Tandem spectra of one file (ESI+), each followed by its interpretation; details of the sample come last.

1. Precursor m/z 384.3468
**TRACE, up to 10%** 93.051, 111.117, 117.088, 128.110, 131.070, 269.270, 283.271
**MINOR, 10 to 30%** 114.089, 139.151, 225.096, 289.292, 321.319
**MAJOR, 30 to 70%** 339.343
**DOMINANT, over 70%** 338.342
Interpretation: Ion C23H46NO3+, likely [M+H]+ of C23H45NO3; structure open. RT = 7.7 min.
Fragment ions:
- 111.117 C8H15+
- 131.070 C6H11O3+
- 338.342 C22H44NO+ (CH2O2 lost)

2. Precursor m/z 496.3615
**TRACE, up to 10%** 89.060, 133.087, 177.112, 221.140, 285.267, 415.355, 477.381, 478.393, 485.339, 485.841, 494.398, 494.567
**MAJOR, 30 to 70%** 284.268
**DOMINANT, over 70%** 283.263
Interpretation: Ion formula probably C28H50NO6+. This scan alone may not settle the call. RT = 7.7 min.
Fragment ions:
- 283.263 C18H35O2+

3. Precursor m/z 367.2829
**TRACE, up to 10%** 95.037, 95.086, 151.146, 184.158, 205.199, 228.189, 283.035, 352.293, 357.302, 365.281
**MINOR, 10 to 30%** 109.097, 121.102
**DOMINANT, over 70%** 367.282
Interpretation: Ion formula probably C22H39O4+. This scan alone may not settle the call. RT = 7.6 min

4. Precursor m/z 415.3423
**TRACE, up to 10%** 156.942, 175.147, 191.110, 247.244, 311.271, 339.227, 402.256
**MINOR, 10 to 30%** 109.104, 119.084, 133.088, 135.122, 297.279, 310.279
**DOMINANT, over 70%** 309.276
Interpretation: Ion formula probably C24H47O5+. RT = 7.8 min

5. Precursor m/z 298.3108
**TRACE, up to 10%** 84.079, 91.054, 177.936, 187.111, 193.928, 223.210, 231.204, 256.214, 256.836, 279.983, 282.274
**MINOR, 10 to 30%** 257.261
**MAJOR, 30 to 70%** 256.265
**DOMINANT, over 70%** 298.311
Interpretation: Ion C19H40NO+, likely [M+H]+ of C19H39NO; structure open. This scan alone may not settle the call. RT = 7.9 min.
Fragment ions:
- 256.265 C16H34NO+ (C3H6 lost)
- 298.311 precursor

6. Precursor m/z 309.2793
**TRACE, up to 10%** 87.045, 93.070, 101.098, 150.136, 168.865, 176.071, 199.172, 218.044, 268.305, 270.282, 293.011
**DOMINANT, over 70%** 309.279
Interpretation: Composition C20H37O2+; not identified further. This scan alone may not settle the call. RT = 7.7 min

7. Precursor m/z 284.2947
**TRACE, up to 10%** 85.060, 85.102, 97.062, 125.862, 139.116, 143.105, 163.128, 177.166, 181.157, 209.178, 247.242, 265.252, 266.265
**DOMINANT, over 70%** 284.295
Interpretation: Ion formula probably C18H38NO+. RT = 7.7 min

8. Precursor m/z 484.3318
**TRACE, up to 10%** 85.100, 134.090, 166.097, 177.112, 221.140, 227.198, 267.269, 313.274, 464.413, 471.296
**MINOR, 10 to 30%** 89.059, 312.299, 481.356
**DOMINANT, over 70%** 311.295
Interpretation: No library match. No formula scored well. Fragments with one fitting formula: 166.097 C8H12N3O+, 89.059 C4H9O2+, 85.100 C6H13+. Often a marker: 89.059 (polyethylene glycol unit); isomers are possible. RT = 7.9 min

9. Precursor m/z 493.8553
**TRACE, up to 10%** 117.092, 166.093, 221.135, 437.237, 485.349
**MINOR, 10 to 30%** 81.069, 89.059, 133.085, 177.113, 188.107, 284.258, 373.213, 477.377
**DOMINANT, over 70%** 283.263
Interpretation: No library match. No formula scored well. Fragments with one fitting formula: 89.059 C4H9O2+, 81.069 C6H9+. RT = 7.7 min

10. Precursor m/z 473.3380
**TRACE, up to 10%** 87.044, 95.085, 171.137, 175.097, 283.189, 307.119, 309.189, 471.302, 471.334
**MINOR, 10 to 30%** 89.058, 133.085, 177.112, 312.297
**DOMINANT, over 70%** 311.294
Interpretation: Tentatively Phylloquinone, CC(=CCC1=C(C)C(=O)c2ccccc2C1=O)CCCC(C)CCCC(C)CCCC(C)C or a related isomer (C31H46O2, [M+Na]+). This scan alone may not settle the call. RT = 7.9 min.
Fragment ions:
- 87.044 C4H7O2+
- 95.085 C7H11+
- 171.137 C10H19O2+
- 311.294 C20H39O2+
Chance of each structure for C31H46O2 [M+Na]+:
- Phylloquinone, CC(=CCC1=C(C)C(=O)c2ccccc2C1=O)CCCC(C)CCCC(C)CCCC(C)C (0.54)
- other (0.46)

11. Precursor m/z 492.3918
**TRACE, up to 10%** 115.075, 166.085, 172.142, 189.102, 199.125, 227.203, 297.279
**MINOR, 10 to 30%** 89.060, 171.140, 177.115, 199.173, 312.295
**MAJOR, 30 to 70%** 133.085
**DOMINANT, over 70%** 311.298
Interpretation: Ion formula probably C26H54NO7+. This scan alone may not settle the call. RT = 7.9 min

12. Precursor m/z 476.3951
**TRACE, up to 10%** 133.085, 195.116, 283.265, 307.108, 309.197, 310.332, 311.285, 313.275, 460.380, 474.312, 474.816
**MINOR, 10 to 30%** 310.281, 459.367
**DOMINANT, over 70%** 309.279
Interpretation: Composition C26H54NO6+; not identified further. Some main peaks are unassigned, so the spectrum may be mixed. RT = 7.7 min

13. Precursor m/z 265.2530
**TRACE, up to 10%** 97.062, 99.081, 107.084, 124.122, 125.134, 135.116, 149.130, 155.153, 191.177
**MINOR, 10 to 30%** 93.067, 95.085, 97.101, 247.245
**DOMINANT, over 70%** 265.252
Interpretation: Composition C18H33O+; not identified further. RT = 7.8 min

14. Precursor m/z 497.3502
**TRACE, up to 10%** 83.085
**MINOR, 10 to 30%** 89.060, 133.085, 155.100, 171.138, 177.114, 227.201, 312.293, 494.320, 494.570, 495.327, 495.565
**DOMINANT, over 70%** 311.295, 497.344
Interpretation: Ion formula probably C28H49O7+. This scan alone may not settle the call. RT = 7.9 min

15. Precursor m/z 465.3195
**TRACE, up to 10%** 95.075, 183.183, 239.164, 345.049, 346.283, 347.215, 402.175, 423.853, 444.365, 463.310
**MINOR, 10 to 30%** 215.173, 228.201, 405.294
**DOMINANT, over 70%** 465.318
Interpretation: Ion formula probably C25H46NaO6+. This scan alone may not settle the call. RT = 7.7 min

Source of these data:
Sample origin: Homo sapiens
Acquired on: maXis impact HD
Run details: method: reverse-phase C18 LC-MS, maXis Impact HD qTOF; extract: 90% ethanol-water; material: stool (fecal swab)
Data set: American Gut Phase 1 - Metabolomics
